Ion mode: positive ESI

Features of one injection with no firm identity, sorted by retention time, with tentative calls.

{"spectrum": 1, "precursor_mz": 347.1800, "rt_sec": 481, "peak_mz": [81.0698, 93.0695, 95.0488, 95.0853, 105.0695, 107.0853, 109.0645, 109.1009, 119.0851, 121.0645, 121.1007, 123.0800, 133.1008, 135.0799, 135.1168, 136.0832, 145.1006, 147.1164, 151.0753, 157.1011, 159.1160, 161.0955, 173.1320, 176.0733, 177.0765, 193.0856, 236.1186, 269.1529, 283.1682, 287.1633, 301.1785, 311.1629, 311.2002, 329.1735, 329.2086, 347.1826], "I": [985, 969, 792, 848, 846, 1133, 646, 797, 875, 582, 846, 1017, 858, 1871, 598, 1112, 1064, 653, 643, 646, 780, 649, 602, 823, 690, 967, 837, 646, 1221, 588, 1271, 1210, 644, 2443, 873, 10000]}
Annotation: Fragments with one fitting formula: 173.1320 C13H17+, 159.1160 C12H15+, 157.1011 C12H13+, 151.0753 C9H11O2+, 147.1164 C11H15+, 135.1168 C10H15+, 135.0799 C9H11O+, 123.0800 C8H11O+, 121.0645 C8H9O+, 119.0851 C9H11+, 109.1009 C8H13+, 109.0645 C7H9O+, 107.0853 C8H11+, 105.0695 C8H9+, 95.0853 C7H11+, 95.0488 C6H7O+, 93.0695 C7H9+, 81.0698 C6H9+.

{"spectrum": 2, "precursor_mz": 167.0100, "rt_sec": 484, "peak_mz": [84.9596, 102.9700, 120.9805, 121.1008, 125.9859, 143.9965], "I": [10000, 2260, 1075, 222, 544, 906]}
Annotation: Reads as calcium adduct ion (CaC3H8N2O2Na+).

{"spectrum": 3, "z": "1+", "precursor_mz": 209.1533, "rt_sec": 487, "peak_mz": [79.0543, 81.0698, 84.9596, 85.9630, 91.0540, 93.0696, 95.0489, 95.0854, 97.0646, 102.9701, 105.0696, 107.0853, 109.0646, 109.1011, 111.0804, 120.9807, 121.1009, 123.1165, 125.0958, 125.9858, 131.0851, 133.1008, 135.0801, 139.1114, 143.9966, 145.0001, 145.1010, 149.0957, 149.1325, 151.1111, 163.1114, 163.1480, 173.1321, 191.1059, 191.1427, 209.1530], "I": [1031, 1832, 10000, 1687, 1296, 1635, 789, 1255, 1558, 1857, 1069, 2351, 1202, 995, 1097, 773, 1615, 948, 1345, 1464, 1718, 4084, 1289, 2435, 3047, 1631, 948, 1367, 1696, 955, 1155, 1285, 3252, 1072, 2416, 4399], "ion": ["C6H7+", "C6H9+", "", "", "C7H7+", "C7H9+", "C6H7O+", "C7H11+", "C6H9O+", "", "C8H9+", "C8H11+", "C7H9O+", "C8H13+", "C7H11O+", "", "", "C9H15+", "C8H13O+", "", "C10H11+", "", "C9H11O+", "C9H15O+", "", "", "", "C10H13O+", "C11H17+", "C10H15O+", "C11H15O+", "C12H19+", "C13H17+", "", "C13H19O+", "C13H21O2+ (precursor)"]}
Annotation: C13H21O2+; most likely C13H20O2 as [M+H]+. No structure assigned.
Structure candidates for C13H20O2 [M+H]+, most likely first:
  CC(=O)C=CC12OC1(C)CCCC2(C)C, p=0.10
  CC(=O)C=CC1C(C)=CC(O)CC1(C)C, p=0.06
  something else, p=0.84

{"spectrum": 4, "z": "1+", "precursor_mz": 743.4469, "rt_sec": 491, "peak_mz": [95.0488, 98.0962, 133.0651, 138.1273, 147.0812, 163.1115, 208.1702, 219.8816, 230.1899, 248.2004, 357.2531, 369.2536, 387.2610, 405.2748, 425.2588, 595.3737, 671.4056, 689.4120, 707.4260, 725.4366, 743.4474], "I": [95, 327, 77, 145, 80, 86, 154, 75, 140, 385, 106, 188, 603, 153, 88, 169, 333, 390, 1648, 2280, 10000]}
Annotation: Precursor loses H2O to 725.4366, 2 H2O to 707.4260. Fragments with one fitting formula: 138.1273 C9H16N+, 98.0962 C6H12N+.

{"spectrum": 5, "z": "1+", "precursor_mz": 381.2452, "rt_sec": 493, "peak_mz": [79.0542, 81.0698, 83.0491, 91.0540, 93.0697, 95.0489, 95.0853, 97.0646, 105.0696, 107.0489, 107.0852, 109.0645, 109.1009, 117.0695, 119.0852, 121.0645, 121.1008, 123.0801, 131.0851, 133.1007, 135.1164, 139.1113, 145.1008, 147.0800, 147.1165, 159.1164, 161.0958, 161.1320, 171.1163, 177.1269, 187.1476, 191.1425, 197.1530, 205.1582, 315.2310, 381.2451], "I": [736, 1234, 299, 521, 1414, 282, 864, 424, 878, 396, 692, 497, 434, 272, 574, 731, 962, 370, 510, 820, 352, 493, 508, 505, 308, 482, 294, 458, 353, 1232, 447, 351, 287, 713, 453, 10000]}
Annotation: Candidate ion formulas, none certain: C22H37O3S+, score 0.53. Assuming C22H37O3S+: peaks explained: 315.2310 C21H31O2+, 205.1582 C14H21O+, 197.1530 C12H21O2+, 191.1425 C13H19O+, 187.1476 C14H19+, 177.1269 C12H17O+, 171.1163 C13H15+, 161.1320 C12H17+, 161.0958 C11H13O+, 159.1164 C12H15+, 147.1165 C11H15+, 147.0800 C10H11O+, 139.1113 C9H15O+, 135.1164 C10H15+, 131.0851 C10H11+, 123.0801 C8H11O+, 121.0645 C8H9O+, 119.0852 C9H11+, 117.0695 C9H9+, 109.1009 C8H13+, 109.0645 C7H9O+, 107.0852 C8H11+, 107.0489 C7H7O+, 105.0696 C8H9+, 97.0646 C6H9O+, 95.0853 C7H11+, 95.0489 C6H7O+, 93.0697 C7H9+, 91.0540 C7H7+, 83.0491 C5H7O+, 81.0698 C6H9+, 79.0542 C6H7+.

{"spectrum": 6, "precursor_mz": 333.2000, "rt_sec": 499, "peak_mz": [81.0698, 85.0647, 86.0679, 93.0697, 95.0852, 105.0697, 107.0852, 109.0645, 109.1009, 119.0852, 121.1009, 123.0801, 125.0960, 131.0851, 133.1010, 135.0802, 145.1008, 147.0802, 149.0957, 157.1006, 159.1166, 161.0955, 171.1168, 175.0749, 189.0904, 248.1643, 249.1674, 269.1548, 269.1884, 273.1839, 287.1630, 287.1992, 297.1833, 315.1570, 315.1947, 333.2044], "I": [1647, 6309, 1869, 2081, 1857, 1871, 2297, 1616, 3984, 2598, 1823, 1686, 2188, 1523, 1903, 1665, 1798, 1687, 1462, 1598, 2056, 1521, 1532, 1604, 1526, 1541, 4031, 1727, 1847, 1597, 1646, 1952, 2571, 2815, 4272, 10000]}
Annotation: Fragments with one fitting formula: 171.1168 C13H15+, 159.1166 C12H15+, 157.1006 C12H13+, 149.0957 C10H13O+, 135.0802 C9H11O+, 131.0851 C10H11+, 125.0960 C8H13O+, 123.0801 C8H11O+, 119.0852 C9H11+, 109.1009 C8H13+, 109.0645 C7H9O+, 107.0852 C8H11+, 105.0697 C8H9+, 95.0852 C7H11+, 93.0697 C7H9+, 85.0647 C5H9O+, 81.0698 C6H9+.

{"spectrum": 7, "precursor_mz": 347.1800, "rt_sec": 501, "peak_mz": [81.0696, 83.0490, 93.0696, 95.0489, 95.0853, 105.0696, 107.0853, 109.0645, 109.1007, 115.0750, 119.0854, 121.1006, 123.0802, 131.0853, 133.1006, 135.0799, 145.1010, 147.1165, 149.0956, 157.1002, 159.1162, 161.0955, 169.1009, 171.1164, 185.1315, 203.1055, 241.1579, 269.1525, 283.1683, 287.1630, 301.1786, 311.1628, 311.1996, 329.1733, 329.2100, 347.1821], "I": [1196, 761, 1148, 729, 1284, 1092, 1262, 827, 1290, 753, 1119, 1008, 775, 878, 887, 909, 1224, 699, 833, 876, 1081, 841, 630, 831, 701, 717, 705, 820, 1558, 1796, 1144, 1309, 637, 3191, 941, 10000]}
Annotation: Fragments with one fitting formula: 171.1164 C13H15+, 169.1009 C13H13+, 159.1162 C12H15+, 157.1002 C12H13+, 149.0956 C10H13O+, 147.1165 C11H15+, 135.0799 C9H11O+, 131.0853 C10H11+, 123.0802 C8H11O+, 119.0854 C9H11+, 115.0750 C6H11O2+, 109.1007 C8H13+, 109.0645 C7H9O+, 107.0853 C8H11+, 105.0696 C8H9+, 95.0853 C7H11+, 95.0489 C6H7O+, 93.0696 C7H9+, 83.0490 C5H7O+, 81.0696 C6H9+.

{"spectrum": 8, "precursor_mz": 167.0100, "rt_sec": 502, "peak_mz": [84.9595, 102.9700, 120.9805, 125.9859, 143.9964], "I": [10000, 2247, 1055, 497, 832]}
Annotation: Reads as calcium adduct ion (CaC3H8N2O2Na+).
